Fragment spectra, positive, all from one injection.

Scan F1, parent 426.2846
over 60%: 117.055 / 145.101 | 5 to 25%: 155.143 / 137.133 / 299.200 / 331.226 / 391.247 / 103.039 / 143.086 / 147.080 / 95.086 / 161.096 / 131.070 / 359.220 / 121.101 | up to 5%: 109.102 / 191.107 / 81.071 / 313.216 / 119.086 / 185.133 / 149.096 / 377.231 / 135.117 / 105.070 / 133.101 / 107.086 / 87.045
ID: Likely formula C23H36O6 ([M+NH4]+, ion C23H40NO6+). Retention 10.4 min.
Annotated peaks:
  313.216 C21H29O2+
  299.200 C20H27O2+
  191.107 C12H15O2+
  185.133 C14H17+
  161.096 C11H13O+
  155.143 C10H19O+
  149.096 C10H13O+
  147.080 C10H11O+
  145.101 C11H13+
  143.086 C11H11+
  137.133 C10H17+
  135.117 C10H15+
  133.101 C10H13+
  131.070 C6H11O3+
  121.101 C9H13+
  119.086 C9H11+
  117.055 C5H9O3+
  109.102 C8H13+
  105.070 C8H9+
  103.039 C4H7O3+
  95.086 C7H11+
  81.071 C6H9+

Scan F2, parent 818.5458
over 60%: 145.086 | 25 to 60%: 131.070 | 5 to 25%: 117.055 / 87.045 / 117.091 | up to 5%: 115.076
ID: Likely formula C39H76O16 ([M+NH4]+, ion C39H80NO16+). Retention 10.5 min.
Annotated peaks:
  145.086 C7H13O3+
  131.070 C6H11O3+
  117.091 C6H13O2+
  117.055 C5H9O3+
  115.076 C6H11O2+
  87.045 C4H7O2+

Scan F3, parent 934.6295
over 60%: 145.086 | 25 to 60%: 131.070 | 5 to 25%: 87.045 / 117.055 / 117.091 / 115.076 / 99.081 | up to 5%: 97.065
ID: By mass alone: 145.086 C7H13O3+, 131.070 C6H11O3+, 117.091 C6H13O2+, 117.055 C5H9O3+, 115.076 C6H11O2+, 99.081 C6H11O+. Retention 10.8 min.

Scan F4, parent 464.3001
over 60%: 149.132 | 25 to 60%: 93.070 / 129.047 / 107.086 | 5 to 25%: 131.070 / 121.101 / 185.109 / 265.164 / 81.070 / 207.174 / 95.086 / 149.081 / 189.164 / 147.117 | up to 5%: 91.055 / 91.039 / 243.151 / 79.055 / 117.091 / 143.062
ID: Best ion formula, uncertain: C26H42NO6+. Retention 10.8 min.
Annotated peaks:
  265.164 C12H25O6+
  207.174 C14H23O+
  189.164 C14H21+
  149.132 C11H17+
  149.081 C6H13O4+
  147.117 C11H15+
  131.070 C6H11O3+
  121.101 C9H13+
  107.086 C8H11+
  95.086 C7H11+
  93.070 C7H9+
  91.055 C7H7+
  91.039 C3H7O3+
  81.070 C6H9+

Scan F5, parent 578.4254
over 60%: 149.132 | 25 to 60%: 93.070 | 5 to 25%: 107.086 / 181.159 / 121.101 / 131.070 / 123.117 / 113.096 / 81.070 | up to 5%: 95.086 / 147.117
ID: Tentative formulas, best first: C30H60NO9+ (87% of fragment height). Under C30H60NO9+: assigned ions: 181.159 C12H21O+, 149.132 C11H17+, 131.070 C6H11O3+, 123.117 C9H15+, 121.101 C9H13+, 113.096 C7H13O+, 107.086 C8H11+, 93.070 C7H9+, 81.070 C6H9+. Retention 11.1 min.

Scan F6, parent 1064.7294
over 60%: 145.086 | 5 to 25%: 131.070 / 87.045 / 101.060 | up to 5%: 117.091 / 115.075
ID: By mass alone: 145.086 C7H13O3+, 131.070 C6H11O3+, 101.060 C5H9O2+, 87.045 C4H7O2+. Retention 11.2 min.

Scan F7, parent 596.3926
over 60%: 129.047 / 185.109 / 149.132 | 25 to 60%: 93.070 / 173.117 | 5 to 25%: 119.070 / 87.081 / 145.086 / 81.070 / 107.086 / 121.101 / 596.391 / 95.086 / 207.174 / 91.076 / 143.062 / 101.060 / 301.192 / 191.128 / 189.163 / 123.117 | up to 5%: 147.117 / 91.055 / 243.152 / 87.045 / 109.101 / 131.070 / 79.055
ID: Tentative formulas, best first: C29H59NO9P+ (87% of fragment height). By mass alone: 173.117 C9H17O3+, 149.132 C11H17+, 145.086 C7H13O3+, 123.117 C9H15+, 121.101 C9H13+, 119.070 C5H11O3+, 107.086 C8H11+, 101.060 C5H9O2+, 95.086 C7H11+, 93.070 C7H9+. Retention 11.2 min.

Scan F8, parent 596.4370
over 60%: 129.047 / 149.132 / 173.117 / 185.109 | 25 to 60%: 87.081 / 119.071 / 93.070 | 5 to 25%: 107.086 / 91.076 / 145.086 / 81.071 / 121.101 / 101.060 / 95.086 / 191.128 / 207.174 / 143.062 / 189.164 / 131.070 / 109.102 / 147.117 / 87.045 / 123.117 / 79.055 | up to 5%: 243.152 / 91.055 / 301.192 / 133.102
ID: By mass alone: 173.117 C9H17O3+, 149.132 C11H17+, 147.117 C11H15+, 145.086 C7H13O3+, 131.070 C6H11O3+, 123.117 C9H15+, 121.101 C9H13+, 119.071 C5H11O3+, 109.102 C8H13+, 107.086 C8H11+, 101.060 C5H9O2+, 95.086 C7H11+, 93.070 C7H9+. Retention 11.3 min.

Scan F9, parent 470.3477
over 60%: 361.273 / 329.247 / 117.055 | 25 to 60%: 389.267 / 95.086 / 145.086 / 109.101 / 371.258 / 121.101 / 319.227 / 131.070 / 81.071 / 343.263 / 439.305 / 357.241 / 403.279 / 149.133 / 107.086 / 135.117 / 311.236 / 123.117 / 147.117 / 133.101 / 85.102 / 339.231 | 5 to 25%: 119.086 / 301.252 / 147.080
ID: Best ion formula, uncertain: C26H48NO6+. This ion alone may not settle the call. Retention 11.3 min.
Annotated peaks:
  439.305 C25H43O6+
  371.258 C24H35O3+
  361.273 C23H37O3+
  357.241 C23H33O3+
  343.263 C23H35O2+
  339.231 C23H31O2+
  149.133 C11H17+
  147.117 C11H15+
  147.080 C10H11O+
  145.086 C7H13O3+
  135.117 C10H15+
  133.101 C10H13+
  131.070 C6H11O3+
  123.117 C9H15+
  121.101 C9H13+
  119.086 C9H11+
  117.055 C5H9O3+
  109.101 C8H13+
  107.086 C8H11+
  95.086 C7H11+
  85.102 C6H13+
  81.071 C6H9+

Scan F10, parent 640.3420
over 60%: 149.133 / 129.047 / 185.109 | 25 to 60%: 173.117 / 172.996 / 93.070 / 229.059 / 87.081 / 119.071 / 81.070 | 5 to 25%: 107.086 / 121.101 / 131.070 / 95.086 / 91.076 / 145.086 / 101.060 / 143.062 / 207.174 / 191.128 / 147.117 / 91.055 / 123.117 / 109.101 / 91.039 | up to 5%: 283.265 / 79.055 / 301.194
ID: By mass alone: 173.117 C9H17O3+, 149.133 C11H17+, 147.117 C11H15+, 145.086 C7H13O3+, 131.070 C6H11O3+, 123.117 C9H15+, 121.101 C9H13+, 119.071 C5H11O3+, 109.101 C8H13+, 107.086 C8H11+, 101.060 C5H9O2+, 95.086 C7H11+, 93.070 C7H9+, 91.055 C7H7+, 91.039 C3H7O3+. Retention 11.3 min.

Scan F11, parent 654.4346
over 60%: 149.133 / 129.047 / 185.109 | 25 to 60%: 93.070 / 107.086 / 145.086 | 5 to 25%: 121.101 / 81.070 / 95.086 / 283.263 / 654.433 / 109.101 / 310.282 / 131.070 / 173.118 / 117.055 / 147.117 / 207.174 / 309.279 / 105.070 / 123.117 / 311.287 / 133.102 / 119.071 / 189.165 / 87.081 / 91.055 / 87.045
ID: Tentative formulas, best first: C32H65NO10P+ (91% of fragment height). By mass alone: 173.118 C9H17O3+, 149.133 C11H17+, 147.117 C11H15+, 145.086 C7H13O3+, 131.070 C6H11O3+, 123.117 C9H15+, 121.101 C9H13+, 119.071 C5H11O3+, 117.055 C5H9O3+, 109.101 C8H13+, 107.086 C8H11+, 105.070 C8H9+, 95.086 C7H11+, 93.070 C7H9+. Retention 11.4 min.

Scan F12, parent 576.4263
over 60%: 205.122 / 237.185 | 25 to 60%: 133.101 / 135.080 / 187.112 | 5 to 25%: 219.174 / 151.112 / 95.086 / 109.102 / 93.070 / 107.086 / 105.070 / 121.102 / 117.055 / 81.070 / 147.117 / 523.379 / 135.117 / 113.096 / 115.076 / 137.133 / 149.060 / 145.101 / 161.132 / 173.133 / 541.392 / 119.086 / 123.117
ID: Likely formula C34H54O6 ([M+NH4]+, ion C34H58NO6+). Retention 11.4 min.
Annotated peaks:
  523.379 C34H51O4+
  237.185 C15H25O2+
  219.174 C15H23O+
  205.122 C13H17O2+
  187.112 C13H15O+
  173.133 C13H17+
  161.132 C12H17+
  151.112 C10H15O+
  149.060 C9H9O2+
  147.117 C11H15+
  145.101 C11H13+
  137.133 C10H17+
  135.117 C10H15+
  135.080 C9H11O+
  133.101 C10H13+
  123.117 C9H15+
  121.102 C9H13+
  119.086 C9H11+
  117.055 C5H9O3+
  115.076 C6H11O2+
  113.096 C7H13O+
  109.102 C8H13+
  107.086 C8H11+
  105.070 C8H9+
  95.086 C7H11+
  93.070 C7H9+
  81.070 C6H9+

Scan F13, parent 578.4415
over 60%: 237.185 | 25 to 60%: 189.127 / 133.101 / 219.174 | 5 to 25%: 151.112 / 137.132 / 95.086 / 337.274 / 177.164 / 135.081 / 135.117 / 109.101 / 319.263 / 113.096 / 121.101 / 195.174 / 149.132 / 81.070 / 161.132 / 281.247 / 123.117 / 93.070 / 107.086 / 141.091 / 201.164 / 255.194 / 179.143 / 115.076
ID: Likely formula C34H56O6 ([M+NH4]+, ion C34H60NO6+). Retention 11.5 min.
Annotated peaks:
  337.274 C21H37O3+
  319.263 C21H35O2+
  281.247 C18H33O2+
  237.185 C15H25O2+
  219.174 C15H23O+
  201.164 C15H21+
  195.174 C13H23O+
  189.127 C13H17O+
  179.143 C12H19O+
  177.164 C13H21+
  161.132 C12H17+
  151.112 C10H15O+
  149.132 C11H17+
  141.091 C8H13O2+
  137.132 C10H17+
  135.117 C10H15+
  135.081 C9H11O+
  133.101 C10H13+
  123.117 C9H15+
  121.101 C9H13+
  115.076 C6H11O2+
  113.096 C7H13O+
  109.101 C8H13+
  107.086 C8H11+
  95.086 C7H11+
  93.070 C7H9+
  81.070 C6H9+

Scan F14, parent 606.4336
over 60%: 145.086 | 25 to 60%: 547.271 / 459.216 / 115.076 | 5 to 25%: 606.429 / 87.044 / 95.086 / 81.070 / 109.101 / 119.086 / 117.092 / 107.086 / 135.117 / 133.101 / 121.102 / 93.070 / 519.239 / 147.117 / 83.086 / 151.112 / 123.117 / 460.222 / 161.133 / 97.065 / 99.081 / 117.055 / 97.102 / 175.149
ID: By mass alone: 151.112 C10H15O+, 147.117 C11H15+, 145.086 C7H13O3+, 135.117 C10H15+, 133.101 C10H13+, 123.117 C9H15+, 121.102 C9H13+, 119.086 C9H11+, 117.092 C6H13O2+, 117.055 C5H9O3+, 115.076 C6H11O2+, 109.101 C8H13+, 107.086 C8H11+, 97.102 C7H13+, 95.086 C7H11+, 93.070 C7H9+, 87.044 C4H7O2+. Retention 11.6 min.

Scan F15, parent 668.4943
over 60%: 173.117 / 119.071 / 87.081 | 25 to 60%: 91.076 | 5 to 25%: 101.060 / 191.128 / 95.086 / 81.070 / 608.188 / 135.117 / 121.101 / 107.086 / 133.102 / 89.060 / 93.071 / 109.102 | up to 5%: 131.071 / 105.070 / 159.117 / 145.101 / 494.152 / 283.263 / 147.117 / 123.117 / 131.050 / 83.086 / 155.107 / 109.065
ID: By mass alone: 173.117 C9H17O3+, 135.117 C10H15+, 133.102 C10H13+, 121.101 C9H13+, 119.071 C5H11O3+, 109.102 C8H13+, 107.086 C8H11+, 101.060 C5H9O2+, 95.086 C7H11+, 91.076 C4H11O2+. Retention 11.6 min.

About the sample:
Source given for the study: environmental samples
MS platform: Q Exactive
Preparation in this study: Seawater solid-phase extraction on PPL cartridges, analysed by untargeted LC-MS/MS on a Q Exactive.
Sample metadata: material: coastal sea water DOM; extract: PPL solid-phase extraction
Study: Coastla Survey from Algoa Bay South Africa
Tags: DOM, South Africa, Algoa Bay, Environmental Metabolomics, NTS
